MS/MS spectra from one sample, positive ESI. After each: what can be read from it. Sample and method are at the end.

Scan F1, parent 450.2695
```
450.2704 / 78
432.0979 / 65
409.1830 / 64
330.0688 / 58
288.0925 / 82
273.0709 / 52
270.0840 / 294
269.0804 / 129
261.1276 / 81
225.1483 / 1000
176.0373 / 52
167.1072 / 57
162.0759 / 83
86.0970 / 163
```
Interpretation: Ion C21H40NO9+, likely [M+NH4]+ of C21H36O9; structure open. A better scan would help confirm this. Estimated probability 0.91. Eluted at 255 s.

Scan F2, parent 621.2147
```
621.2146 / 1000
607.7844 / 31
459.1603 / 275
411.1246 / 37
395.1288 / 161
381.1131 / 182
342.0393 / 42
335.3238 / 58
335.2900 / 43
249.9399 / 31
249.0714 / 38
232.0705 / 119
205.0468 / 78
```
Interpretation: Precursor loses C6H10O5 to 459.1603. Best ion formula, uncertain: C28H38NaO14+. A better scan would help confirm this. Eluted at 256 s.

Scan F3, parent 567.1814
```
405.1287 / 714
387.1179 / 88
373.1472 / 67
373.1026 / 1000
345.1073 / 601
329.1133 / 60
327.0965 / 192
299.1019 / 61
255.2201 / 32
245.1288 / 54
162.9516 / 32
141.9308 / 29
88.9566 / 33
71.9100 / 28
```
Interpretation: Precursor loses C6H10O5 to 405.1287. Ranked ion formulas (unconfirmed): C25H31N2O13+, score 0.58. If C25H31N2O13+: assigned ions: 405.1287 C19H21N2O8+, 373.1026 C18H17N2O7+. Eluted at 258 s.

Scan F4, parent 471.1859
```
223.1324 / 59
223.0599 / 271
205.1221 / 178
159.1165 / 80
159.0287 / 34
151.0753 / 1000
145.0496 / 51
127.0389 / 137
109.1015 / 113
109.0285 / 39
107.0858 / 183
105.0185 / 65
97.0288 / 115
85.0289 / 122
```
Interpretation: Fragment formulas: 223.0599 C11H11O5+, 205.1221 C13H17O2+, 151.0753 C9H11O2+, 107.0858 C8H11+. Best ion formula, uncertain: C22H31O11+. Estimated probability 0.60. Eluted at 264 s.

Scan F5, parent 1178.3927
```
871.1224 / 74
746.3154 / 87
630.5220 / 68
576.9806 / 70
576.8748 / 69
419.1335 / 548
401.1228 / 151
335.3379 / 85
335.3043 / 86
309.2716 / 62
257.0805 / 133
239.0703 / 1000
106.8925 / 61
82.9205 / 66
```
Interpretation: Ion C54H68NO28+, likely [2M+NH4]+ of C27H32O14; structure open. Another ion of the same compound would help confirm this. Estimated probability 0.86. Eluted at 268 s.

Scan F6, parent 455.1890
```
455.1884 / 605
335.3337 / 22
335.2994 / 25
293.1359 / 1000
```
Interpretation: Precursor loses C6H10O5 to 293.1359. Best ion formula, uncertain: C20H32NaO10+. Estimated probability 0.73. Eluted at 274 s.
Candidates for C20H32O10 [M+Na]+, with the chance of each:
  0.11 COC1=C(OC)C(O)C(CC=C(C)COC2OC(CO)C(O)C(O)C2O)C(C)C1=O
  0.89 not listed

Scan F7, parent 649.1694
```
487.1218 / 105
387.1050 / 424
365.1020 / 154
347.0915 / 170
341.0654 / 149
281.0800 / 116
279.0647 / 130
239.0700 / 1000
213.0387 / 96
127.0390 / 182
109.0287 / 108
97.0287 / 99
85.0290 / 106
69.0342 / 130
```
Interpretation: Fragments with one fitting formula: 109.0287 C6H5O2+, 85.0290 C4H5O2+, 69.0342 C4H5O+. Ranked ion formulas (unconfirmed): C30H34O14P+, score 0.12. Eluted at 277 s.

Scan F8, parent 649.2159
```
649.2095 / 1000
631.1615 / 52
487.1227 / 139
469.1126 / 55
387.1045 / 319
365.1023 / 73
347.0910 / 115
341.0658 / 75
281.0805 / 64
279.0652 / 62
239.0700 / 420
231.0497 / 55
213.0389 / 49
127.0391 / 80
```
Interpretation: Fragments with one fitting formula: 127.0391 C6H7O3+. Eluted at 278 s.

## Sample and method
Organism: Aloe vera
Instrument: Orbitrap Fusion
Run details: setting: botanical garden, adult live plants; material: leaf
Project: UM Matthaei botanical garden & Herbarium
